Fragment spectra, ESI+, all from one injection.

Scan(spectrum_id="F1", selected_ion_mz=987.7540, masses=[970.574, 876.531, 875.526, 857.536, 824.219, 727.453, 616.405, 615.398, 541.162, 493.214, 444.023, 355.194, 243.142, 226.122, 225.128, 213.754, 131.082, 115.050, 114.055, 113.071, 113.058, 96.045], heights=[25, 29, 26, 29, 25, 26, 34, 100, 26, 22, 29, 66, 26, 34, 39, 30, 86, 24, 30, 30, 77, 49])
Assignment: Small ions: 114.055 C5H8NO2+, 113.071 C5H9N2O+, 96.045 C5H6NO+. tR 5.5 min.

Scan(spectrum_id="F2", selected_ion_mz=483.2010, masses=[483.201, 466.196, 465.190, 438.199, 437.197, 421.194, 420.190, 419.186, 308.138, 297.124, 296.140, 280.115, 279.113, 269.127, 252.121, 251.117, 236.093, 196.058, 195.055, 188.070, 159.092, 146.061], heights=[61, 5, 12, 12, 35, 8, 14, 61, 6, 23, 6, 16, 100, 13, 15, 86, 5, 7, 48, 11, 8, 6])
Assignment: Mass differences fit H2O to 465.190, CH2O2 to 437.197, CH2O2 + H2O to 419.186. Small ions: 159.092 C10H11N2+. tR 5.6 min.

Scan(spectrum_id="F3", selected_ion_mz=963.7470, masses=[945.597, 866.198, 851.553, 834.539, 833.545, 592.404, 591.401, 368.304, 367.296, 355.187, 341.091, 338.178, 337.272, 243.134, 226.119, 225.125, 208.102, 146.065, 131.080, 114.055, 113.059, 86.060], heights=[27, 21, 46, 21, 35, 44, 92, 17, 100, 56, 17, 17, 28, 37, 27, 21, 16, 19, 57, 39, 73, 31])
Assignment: Small ions: 114.055 C5H8NO2+, 86.060 C4H8NO+. tR 5.6 min.

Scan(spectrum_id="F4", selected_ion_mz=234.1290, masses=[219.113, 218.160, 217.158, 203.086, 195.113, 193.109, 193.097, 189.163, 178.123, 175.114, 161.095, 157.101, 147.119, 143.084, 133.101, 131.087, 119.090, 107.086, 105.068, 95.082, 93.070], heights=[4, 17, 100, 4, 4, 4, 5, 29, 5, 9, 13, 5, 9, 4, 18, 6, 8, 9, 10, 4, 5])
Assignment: No annotation. tR 5.6 min.

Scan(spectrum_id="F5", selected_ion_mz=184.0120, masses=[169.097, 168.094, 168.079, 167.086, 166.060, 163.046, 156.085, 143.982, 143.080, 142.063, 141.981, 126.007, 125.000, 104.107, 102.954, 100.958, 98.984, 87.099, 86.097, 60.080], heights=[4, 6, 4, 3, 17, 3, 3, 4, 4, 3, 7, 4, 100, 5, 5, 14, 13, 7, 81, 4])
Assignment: Reads as inorganic or metal-containing ion. A better scan would help confirm this. Confidence 0.63. tR 5.7 min.

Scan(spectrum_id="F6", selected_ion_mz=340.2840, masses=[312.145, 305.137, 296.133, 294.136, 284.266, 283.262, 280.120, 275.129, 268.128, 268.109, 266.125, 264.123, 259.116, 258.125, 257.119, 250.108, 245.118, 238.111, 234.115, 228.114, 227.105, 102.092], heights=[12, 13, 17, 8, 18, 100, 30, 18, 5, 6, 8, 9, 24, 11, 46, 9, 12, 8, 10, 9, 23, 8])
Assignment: Ion formula probably C20H38NO3+. A better scan would help confirm this. tR 5.7 min.

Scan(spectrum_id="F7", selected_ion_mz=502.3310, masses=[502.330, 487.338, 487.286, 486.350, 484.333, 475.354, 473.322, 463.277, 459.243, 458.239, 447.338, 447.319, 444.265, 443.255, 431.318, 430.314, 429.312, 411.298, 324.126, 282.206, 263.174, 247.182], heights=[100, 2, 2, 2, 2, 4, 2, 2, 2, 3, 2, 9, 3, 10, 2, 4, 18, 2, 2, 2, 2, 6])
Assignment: Ion formula probably C26H49NO6P+. A better scan would help confirm this. tR 5.7 min.

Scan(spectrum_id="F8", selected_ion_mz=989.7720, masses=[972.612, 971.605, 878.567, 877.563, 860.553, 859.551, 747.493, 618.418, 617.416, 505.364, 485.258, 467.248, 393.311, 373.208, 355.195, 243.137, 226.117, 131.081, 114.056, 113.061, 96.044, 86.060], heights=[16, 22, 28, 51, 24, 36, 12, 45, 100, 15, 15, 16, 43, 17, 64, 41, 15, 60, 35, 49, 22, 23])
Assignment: Small ions: 131.081 C5H11N2O2+, 114.056 C5H8NO2+, 86.060 C4H8NO+. tR 5.7 min.

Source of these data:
Organism: Lecanicillium psalliotae
Acquired on: Xevo TQ MS
This injection: medium: brown rice; strain: H35
Project: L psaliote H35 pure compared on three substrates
Tags: Hyperparasite fungi
